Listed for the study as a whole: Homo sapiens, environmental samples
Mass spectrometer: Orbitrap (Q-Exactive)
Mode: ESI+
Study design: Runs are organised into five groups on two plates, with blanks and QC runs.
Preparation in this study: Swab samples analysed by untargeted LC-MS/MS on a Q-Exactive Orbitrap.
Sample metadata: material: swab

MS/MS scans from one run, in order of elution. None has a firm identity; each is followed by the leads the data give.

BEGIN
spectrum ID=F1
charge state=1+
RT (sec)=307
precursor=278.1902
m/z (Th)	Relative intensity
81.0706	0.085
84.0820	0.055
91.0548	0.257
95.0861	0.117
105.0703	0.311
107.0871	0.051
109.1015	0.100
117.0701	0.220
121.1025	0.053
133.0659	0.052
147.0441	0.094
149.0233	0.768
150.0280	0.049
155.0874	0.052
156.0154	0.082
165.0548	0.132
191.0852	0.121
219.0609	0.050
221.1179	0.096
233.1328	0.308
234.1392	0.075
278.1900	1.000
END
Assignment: Precursor loses C2H7N to 233.1328. Composition C20H24N+; not identified further. Likely class: Dibenzocycloheptenes. (p = 1.00)

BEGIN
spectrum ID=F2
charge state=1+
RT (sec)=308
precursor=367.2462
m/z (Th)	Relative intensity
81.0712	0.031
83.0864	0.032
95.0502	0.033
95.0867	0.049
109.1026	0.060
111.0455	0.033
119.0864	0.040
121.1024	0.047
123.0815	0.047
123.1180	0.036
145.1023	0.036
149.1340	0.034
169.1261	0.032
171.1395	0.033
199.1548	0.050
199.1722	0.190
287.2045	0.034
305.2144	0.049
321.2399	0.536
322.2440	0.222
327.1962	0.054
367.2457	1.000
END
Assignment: [M+Na]+ of C19H36O5; probably bempedoic acid, CC(C)(CCCCCC(O)CCCCCC(C)(C)C(=O)O)C(=O)O or a near isomer. A better scan would help confirm this. (p = 0.81).
Possible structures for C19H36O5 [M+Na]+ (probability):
  bempedoic acid, CC(C)(CCCCCC(O)CCCCCC(C)(C)C(=O)O)C(=O)O (0.81)
  none of these (0.19)

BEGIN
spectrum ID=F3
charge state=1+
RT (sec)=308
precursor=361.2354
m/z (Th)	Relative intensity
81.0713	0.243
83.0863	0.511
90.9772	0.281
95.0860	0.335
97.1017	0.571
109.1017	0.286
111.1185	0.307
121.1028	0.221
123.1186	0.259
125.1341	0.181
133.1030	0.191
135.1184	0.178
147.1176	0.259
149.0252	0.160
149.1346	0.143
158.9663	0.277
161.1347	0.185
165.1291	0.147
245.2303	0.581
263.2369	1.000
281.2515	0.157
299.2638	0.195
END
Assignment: Composition C20H34NaO4+; not identified further. Another ion of the same compound would help confirm this.
